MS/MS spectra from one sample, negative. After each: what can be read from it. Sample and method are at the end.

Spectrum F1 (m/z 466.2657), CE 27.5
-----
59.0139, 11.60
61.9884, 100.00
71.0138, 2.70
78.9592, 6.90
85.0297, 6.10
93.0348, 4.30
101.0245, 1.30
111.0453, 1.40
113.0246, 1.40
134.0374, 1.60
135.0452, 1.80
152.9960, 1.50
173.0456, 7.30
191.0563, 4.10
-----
Ranked ion formulas (unconfirmed): C21H40NO10- (80% of fragment height). Assuming C21H40NO10-: assigned ions: 191.0563 C7H11O6-, 173.0456 C7H9O5-, 93.0348 C6H5O-, 85.0297 C4H5O2-, 59.0139 C2H3O2-.

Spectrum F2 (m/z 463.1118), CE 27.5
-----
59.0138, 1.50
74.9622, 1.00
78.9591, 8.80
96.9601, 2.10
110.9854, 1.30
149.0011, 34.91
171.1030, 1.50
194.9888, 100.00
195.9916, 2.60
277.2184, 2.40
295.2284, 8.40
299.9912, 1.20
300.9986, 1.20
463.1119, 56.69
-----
Ranked ion formulas (unconfirmed): C19H29O7P2S- (79% of fragment height). If right, neutral C19H30O7P2S, [M-H]-. Assuming C19H29O7P2S-: fragment formulas: 194.9888 C5H8O4PS-, 149.0011 C4H6O4P-, 78.9591 O3P-.

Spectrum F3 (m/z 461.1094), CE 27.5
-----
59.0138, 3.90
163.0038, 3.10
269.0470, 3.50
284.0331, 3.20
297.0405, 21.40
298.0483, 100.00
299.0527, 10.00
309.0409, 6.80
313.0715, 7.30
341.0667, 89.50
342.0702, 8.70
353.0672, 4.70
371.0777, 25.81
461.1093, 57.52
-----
[M-H]- of C22H22O11; probably Swertiajaponin, COc1cc2oc(-c3ccc(O)c(O)c3)cc(=O)c2c(O)c1C1OC(CO)C(O)C(O)C1O or a near isomer. (p = 0.77).
Peaks:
  297.0405 C16H9O6- (C6H12O5 lost)
  298.0483 C16H10O6-•
  309.0409 C17H9O6- (C5H12O5 lost)
  313.0715 C17H13O6- (C5H8O5 lost)
  341.0667 C18H13O7- (C4H8O4 lost)
  353.0672 C19H13O7- (C3H8O4 lost)
  371.0777 C19H15O8- (C3H6O3 lost)
  461.1093 C22H21O11- precursor

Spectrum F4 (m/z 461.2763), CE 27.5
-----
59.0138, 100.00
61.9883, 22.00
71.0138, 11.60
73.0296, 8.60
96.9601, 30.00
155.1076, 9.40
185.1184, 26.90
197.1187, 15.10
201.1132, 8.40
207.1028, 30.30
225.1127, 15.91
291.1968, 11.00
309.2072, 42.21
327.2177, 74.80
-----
Best ion formula, uncertain: C23H41O9-. (p = 0.63).
Peaks:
  59.0138 C2H3O2-
  71.0138 C3H3O2-
  73.0296 C3H5O2-
  155.1076 C9H15O2-
  185.1184 C10H17O3-
  197.1187 C11H17O3-
  201.1132 C10H17O4-
  207.1028 C12H15O3-
  225.1127 C12H17O4-
  309.2072 C18H29O4- (C5H12O5 lost)
  327.2177 C18H31O5- (C5H10O4 lost)

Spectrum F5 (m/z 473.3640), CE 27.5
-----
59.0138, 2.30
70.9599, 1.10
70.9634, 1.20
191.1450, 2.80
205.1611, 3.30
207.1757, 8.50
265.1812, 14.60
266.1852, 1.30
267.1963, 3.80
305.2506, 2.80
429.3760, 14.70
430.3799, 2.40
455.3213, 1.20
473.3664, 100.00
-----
The ion is C30H49O4-. (p = 0.98).
Peaks:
  59.0138 C2H3O2-
  191.1450 C13H19O-
  205.1611 C14H21O-
  207.1757 C14H23O-
  265.1812 C16H25O3-
  267.1963 C16H27O3-
  473.3664 C30H49O4- precursor

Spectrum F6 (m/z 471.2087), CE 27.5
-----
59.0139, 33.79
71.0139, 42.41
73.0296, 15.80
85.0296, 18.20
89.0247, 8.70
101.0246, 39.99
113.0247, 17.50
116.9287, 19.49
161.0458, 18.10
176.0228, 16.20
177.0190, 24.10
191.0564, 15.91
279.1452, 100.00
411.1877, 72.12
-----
Likely formula C17H32O11 ([M+CH3COO]-, ion C19H35O13-). Class: Fatty Acyls. (p = 0.85).
Peaks:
  59.0139 C2H3O2-
  71.0139 C3H3O2-
  73.0296 C3H5O2-
  85.0296 C4H5O2-
  89.0247 C3H5O3-
  101.0246 C4H5O3-
  113.0247 C5H5O3-
  161.0458 C6H9O5-
  177.0190 C9H5O4-
  191.0564 C7H11O6-
  279.1452 C12H23O7- (C7H12O6 lost)
  411.1877 C17H31O11- (C2H4O2 lost)

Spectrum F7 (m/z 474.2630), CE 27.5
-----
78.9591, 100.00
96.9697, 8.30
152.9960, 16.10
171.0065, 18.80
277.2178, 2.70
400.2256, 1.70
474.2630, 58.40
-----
[M-H]- of C23H42NO7P; a weak lead is GP-NAE 18:3, CCC=CCC=CCC=CCCCCCCCC(=O)NCCOP(=O)(O)OCC(O)CO or something close to it. Class: Glycerophospholipids. (p = 0.58).
Chance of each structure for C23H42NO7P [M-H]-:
  0.58 GP-NAE 18:3, CCC=CCC=CCC=CCCCCCCCC(=O)NCCOP(=O)(O)OCC(O)CO
  0.06 CCC=CCC=CCC=CCCCCCCCC(=O)C(CN)OP(=O)(O)OCC(O)CO
  0.36 something else
Peaks:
  78.9591 O3P-
  96.9697 H2O4P-
  152.9960 C3H6O5P-
  171.0065 C3H8O6P-
  474.2630 C23H41NO7P- precursor

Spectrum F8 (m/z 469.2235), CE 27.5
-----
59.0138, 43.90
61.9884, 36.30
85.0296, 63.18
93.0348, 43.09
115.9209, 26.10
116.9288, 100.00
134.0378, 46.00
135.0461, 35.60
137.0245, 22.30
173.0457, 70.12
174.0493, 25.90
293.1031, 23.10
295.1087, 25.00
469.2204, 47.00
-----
Small ions: 173.0457 C7H9O5-, 93.0348 C6H5O-, 85.0296 C4H5O2-, 59.0138 C2H3O2-.

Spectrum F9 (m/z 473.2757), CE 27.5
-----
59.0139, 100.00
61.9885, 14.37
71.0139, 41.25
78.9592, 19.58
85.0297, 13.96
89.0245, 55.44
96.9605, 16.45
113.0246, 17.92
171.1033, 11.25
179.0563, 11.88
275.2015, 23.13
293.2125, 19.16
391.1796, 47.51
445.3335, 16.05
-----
Best ion formula, uncertain: C24H41O9-. Class: Fatty Acyls. (p = 0.89).
Peaks:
  59.0139 C2H3O2-
  71.0139 C3H3O2-
  85.0297 C4H5O2-
  89.0245 C3H5O3-
  113.0246 C5H5O3-
  171.1033 C9H15O3-
  179.0563 C6H11O6-
  275.2015 C18H27O2- (C6H14O7 lost)
  293.2125 C18H29O3- (C6H12O6 lost)

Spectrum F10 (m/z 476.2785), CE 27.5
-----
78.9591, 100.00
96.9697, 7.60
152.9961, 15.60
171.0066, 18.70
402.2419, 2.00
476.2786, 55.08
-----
[M-H]- of C23H44NO7P; probably GP-NAE 18:2, CCCCCC=CCC=CCCCCCCCC(=O)NCCOP(=O)(O)OCC(O)CO or a near isomer. Class: Glycerophospholipids. (p = 0.78).
Chance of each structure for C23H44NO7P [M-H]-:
  0.78 GP-NAE 18:2, CCCCCC=CCC=CCCCCCCCC(=O)NCCOP(=O)(O)OCC(O)CO
  0.22 something else
Peaks:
  78.9591 O3P-
  96.9697 H2O4P-
  152.9961 C3H6O5P-
  171.0066 C3H8O6P-
  476.2786 C23H43NO7P- precursor

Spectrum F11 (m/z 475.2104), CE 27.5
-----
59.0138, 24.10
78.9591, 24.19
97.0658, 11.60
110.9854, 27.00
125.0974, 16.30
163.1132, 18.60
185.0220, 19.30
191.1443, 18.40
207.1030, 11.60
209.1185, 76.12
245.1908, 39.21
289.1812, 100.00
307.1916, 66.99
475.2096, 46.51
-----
Likely formula C22H37O9P ([M-H]-, ion C22H36O9P-). (p = 0.75).
Peaks:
  59.0138 C2H3O2-
  78.9591 O3P-
  97.0658 C6H9O-
  110.9854 CH4O4P-
  125.0974 C8H13O-
  163.1132 C11H15O-
  185.0220 C4H10O6P-
  191.1443 C13H19O-
  207.1030 C12H15O3-
  209.1185 C12H17O3-
  245.1908 C17H25O-
  289.1812 C18H25O3- (C4H11O6P lost)
  307.1916 C18H27O4- (C4H9O5P lost)
  475.2096 C22H36O9P- precursor

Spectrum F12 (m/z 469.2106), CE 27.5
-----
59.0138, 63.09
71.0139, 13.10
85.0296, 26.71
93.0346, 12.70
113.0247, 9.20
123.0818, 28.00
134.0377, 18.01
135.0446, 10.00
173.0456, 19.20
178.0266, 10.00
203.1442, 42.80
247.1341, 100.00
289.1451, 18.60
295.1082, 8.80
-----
Small ions: 173.0456 C7H9O5-, 123.0818 C8H11O-, 113.0247 C5H5O3-, 93.0346 C6H5O-, 85.0296 C4H5O2-, 71.0139 C3H3O2-, 59.0138 C2H3O2-.

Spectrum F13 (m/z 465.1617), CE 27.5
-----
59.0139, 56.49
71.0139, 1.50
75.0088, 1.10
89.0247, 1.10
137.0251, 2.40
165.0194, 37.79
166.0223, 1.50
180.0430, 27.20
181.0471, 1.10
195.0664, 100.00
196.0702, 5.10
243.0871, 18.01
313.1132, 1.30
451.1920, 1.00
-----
[M+CH3COO]- of C17H26O11; a weak lead is COc1cc(C(O)C(O)CO)cc(OC)c1OC1OC(CO)C(O)C(O)C1O or something close to it. (p = 0.57).
Chance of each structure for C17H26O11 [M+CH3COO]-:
  0.57 COc1cc(C(O)C(O)CO)cc(OC)c1OC1OC(CO)C(O)C(O)C1O
  0.43 something else
Peaks:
  59.0139 C2H3O2-
  165.0194 C8H5O4-
  180.0430 C9H8O4-•
  195.0664 C10H11O4-
  243.0871 C11H15O6-

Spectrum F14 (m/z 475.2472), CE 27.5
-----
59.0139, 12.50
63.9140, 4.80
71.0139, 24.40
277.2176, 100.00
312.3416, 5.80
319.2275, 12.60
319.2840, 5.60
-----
Best ion formula, uncertain: C24H40ClO7-. (p = 0.66).
Peaks:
  59.0139 C2H3O2-
  71.0139 C3H3O2-
  277.2176 C18H29O2- (C6H11ClO5 lost)
  319.2275 C20H31O3- (C4H9ClO4 lost)

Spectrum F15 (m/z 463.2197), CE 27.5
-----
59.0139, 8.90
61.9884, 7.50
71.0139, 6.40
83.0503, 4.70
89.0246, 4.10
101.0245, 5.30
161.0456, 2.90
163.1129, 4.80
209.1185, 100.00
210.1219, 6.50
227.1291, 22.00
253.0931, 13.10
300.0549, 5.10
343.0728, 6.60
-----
Likely formula C21H36O11 ([M-H]-, ion C21H35O11-). (p = 0.84).
Peaks:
  59.0139 C2H3O2-
  71.0139 C3H3O2-
  83.0503 C5H7O-
  89.0246 C3H5O3-
  101.0245 C4H5O3-
  163.1129 C11H15O-
  209.1185 C12H17O3-
  227.1291 C12H19O4-
  253.0931 C9H17O8-

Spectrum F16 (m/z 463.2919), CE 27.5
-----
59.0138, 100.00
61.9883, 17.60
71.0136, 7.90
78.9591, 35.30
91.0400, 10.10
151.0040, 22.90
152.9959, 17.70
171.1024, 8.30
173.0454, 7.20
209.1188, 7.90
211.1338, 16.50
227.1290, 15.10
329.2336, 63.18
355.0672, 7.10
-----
Best ion formula, uncertain: C23H43O9-. (p = 0.53).
Peaks:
  59.0138 C2H3O2-
  71.0136 C3H3O2-
  91.0400 C3H7O3-
  171.1024 C9H15O3-
  173.0454 C7H9O5-
  209.1188 C12H17O3-
  211.1338 C12H19O3-
  227.1290 C12H19O4-
  329.2336 C18H33O5- (C5H10O4 lost)

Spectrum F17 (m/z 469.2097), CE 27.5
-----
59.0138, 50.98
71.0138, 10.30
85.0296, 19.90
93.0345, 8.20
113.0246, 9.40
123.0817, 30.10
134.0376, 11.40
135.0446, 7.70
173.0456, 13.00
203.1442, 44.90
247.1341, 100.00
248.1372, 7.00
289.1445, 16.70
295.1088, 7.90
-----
Small ions: 173.0456 C7H9O5-, 123.0817 C8H11O-, 113.0246 C5H5O3-, 93.0345 C6H5O-, 85.0296 C4H5O2-, 71.0138 C3H3O2-, 59.0138 C2H3O2-. Ranked ion formulas (unconfirmed): C24H29N4O6- (90% of fragment height).

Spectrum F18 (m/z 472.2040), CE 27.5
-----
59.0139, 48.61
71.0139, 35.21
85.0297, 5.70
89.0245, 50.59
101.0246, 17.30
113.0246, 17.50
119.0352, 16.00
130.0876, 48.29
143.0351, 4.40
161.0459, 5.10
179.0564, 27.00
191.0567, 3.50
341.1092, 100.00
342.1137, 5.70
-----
Small ions: 161.0459 C6H9O5-, 130.0876 C6H12NO2-, 119.0352 C4H7O4-, 113.0246 C5H5O3-, 101.0246 C4H5O3-, 89.0245 C3H5O3-, 85.0297 C4H5O2-, 71.0139 C3H3O2-, 59.0139 C2H3O2-.

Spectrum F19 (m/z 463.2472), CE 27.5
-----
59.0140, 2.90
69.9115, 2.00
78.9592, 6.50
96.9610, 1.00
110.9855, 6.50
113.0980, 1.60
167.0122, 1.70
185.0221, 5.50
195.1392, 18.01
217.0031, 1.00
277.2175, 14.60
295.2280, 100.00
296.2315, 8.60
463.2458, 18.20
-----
Likely formula C22H41O8P ([M-H]-, ion C22H40O8P-). Class: Glycerophospholipids. (p = 0.84).
Chance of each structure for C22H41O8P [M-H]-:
  0.17 CCCCCC1OC1CC=CCCCCCCCC(=O)OCC(O)COP(=O)(O)OC (in silico)
  0.03 CCCCCC(O)C=CC=CCCCCCCCC(=O)OC(CO)COP(=O)(O)OC (in silico)
  0.80 something else
Peaks:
  78.9592 O3P-
  110.9855 CH4O4P-
  185.0221 C4H10O6P-
  195.1392 C12H19O2-
  277.2175 C18H29O2- (C4H11O6P lost)
  295.2280 C18H31O3- (C4H9O5P lost)
  463.2458 C22H40O8P- precursor

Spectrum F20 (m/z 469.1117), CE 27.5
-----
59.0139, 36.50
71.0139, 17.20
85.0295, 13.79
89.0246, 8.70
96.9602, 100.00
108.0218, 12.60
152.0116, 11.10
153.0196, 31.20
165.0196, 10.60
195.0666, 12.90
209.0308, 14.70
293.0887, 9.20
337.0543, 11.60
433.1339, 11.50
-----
Small ions: 89.0246 C3H5O3-, 85.0295 C4H5O2-, 71.0139 C3H3O2-, 59.0139 C2H3O2-.

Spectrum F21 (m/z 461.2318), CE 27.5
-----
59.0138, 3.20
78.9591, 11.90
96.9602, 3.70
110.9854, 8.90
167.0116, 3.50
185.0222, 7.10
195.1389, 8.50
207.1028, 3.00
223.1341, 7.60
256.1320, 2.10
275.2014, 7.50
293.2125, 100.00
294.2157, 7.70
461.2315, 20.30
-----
Likely formula C22H39O8P ([M-H]-, ion C22H38O8P-). Class: Glycerophospholipids. (p = 0.86).
Chance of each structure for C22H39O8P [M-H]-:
  0.15 CCC=CCC1OC1CC=CCCCCCCCC(=O)OCC(O)COP(=O)(O)OC (in silico)
  0.07 CCCCCC(=O)C=CC=CCCCCCCCC(=O)OCC(O)COP(=O)(O)OC (in silico)
  0.78 something else
Peaks:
  78.9591 O3P-
  110.9854 CH4O4P-
  185.0222 C4H10O6P-
  195.1389 C12H19O2-
  223.1341 C13H19O3-
  275.2014 C18H27O2- (C4H11O6P lost)
  293.2125 C18H29O3- (C4H9O5P lost)
  461.2315 C22H38O8P- precursor

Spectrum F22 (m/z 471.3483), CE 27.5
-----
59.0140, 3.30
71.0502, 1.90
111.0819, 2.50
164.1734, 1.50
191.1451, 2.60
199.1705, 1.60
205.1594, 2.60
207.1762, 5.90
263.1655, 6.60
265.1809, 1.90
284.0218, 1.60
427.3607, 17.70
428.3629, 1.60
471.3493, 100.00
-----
The ion is C30H47O4-. (p = 0.97).
Peaks:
  59.0140 C2H3O2-
  71.0502 C4H7O-
  111.0819 C7H11O-
  191.1451 C13H19O-
  199.1705 C12H23O2-
  205.1594 C14H21O-
  207.1762 C14H23O-
  263.1655 C16H23O3-
  265.1809 C16H25O3-
  471.3493 C30H47O4- precursor

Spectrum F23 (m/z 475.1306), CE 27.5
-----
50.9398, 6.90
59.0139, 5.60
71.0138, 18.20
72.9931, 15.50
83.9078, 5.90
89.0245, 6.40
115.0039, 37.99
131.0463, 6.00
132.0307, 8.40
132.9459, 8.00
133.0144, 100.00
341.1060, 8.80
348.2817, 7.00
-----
Best ion formula, uncertain: C16H27O16-. (p = 0.51).
Peaks:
  59.0139 C2H3O2-
  71.0138 C3H3O2-
  72.9931 C2HO3-
  89.0245 C3H5O3-
  115.0039 C4H3O4-
  133.0144 C4H5O5-

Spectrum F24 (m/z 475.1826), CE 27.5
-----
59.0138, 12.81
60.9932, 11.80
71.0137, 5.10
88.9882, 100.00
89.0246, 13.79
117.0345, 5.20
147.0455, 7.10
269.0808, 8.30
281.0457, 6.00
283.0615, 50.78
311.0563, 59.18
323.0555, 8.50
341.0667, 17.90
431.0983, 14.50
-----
Best ion formula, uncertain: C21H31O12-.

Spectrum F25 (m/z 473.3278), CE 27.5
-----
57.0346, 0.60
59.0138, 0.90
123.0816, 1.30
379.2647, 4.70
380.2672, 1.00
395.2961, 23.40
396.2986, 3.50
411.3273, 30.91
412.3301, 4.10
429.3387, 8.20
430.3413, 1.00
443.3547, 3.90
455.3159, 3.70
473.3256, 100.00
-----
Likely formula C29H46O5 ([M-H]-, ion C29H45O5-). Class: Steroids and steroid derivatives. (p = 0.87).
Chance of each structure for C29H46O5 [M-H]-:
  0.13 CC(C)CCCC(C)C1CCC2C3CC=C4CC(O)CC(C(=O)O)(C(=O)O)C4(C)C3CCC12C
  0.05 C=C(CCC(C)C1CCC2C3=C(CCC21C)C1(C)CCC(O)C(C)(O)C1CC3O)C(C)C(=O)O
  0.82 something else
Peaks:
  123.0816 C8H11O-
  379.2647 C26H35O2- (C3H10O3 lost)
  395.2961 C27H39O2- (C2H6O3 lost)
  411.3273 C28H43O2- (CH2O3 lost)
  429.3387 C28H45O3- (CO2 lost)
  473.3256 C29H45O5- precursor

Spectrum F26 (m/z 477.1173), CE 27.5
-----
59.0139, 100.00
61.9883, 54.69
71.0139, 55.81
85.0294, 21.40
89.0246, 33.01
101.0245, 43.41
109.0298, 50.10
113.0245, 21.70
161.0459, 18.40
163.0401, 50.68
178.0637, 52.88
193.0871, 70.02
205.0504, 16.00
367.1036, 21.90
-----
Small ions: 161.0459 C6H9O5-, 113.0245 C5H5O3-, 109.0298 C6H5O2-, 101.0245 C4H5O3-, 89.0246 C3H5O3-, 85.0294 C4H5O2-, 71.0139 C3H3O2-, 59.0139 C2H3O2-.

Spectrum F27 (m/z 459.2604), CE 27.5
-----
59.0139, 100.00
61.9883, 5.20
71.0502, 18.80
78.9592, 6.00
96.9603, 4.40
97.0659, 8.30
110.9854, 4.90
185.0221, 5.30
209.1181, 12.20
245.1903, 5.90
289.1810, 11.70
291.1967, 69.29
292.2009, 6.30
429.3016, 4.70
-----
Best ion formula, uncertain: C23H39O9-. (p = 0.85).
Peaks:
  59.0139 C2H3O2-
  71.0502 C4H7O-
  97.0659 C6H9O-
  209.1181 C12H17O3-
  291.1967 C18H27O3- (C5H12O6 lost)

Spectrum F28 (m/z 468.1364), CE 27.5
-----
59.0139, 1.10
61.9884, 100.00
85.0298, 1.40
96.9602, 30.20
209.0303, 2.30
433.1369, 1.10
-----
Ranked ion formulas (unconfirmed): C21H27ClN3O5S- (95% of fragment height).

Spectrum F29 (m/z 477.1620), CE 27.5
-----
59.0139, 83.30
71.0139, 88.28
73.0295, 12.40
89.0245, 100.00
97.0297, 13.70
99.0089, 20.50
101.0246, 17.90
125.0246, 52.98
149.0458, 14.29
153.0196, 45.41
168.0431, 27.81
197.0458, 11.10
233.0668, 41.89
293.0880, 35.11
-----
[M-H]- of C20H30O13; probably Kelampayoside A, COc1cc(OC2OC(COC3OCC(O)(CO)C3O)C(O)C(O)C2O)cc(OC)c1OC or a near isomer. Class: Organooxygen compounds. (p = 0.85).
Peaks:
  59.0139 C2H3O2-
  71.0139 C3H3O2-
  73.0295 C3H5O2-
  89.0245 C3H5O3-
  97.0297 C5H5O2-
  99.0089 C4H3O3-
  101.0246 C4H5O3-
  125.0246 C6H5O3-
  149.0458 C5H9O5-
  153.0196 C7H5O4-
  168.0431 C8H8O4-•
  197.0458 C9H9O5-
  233.0668 C9H13O7-
  293.0880 C11H17O9- (C9H12O4 lost)

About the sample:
Source given for the study: Phyllostachys edulis
Mass spectrometer: Q Exactive
Study: Reference metabolome of Phyllostachys edulis, several tissues, redundant spectra removed
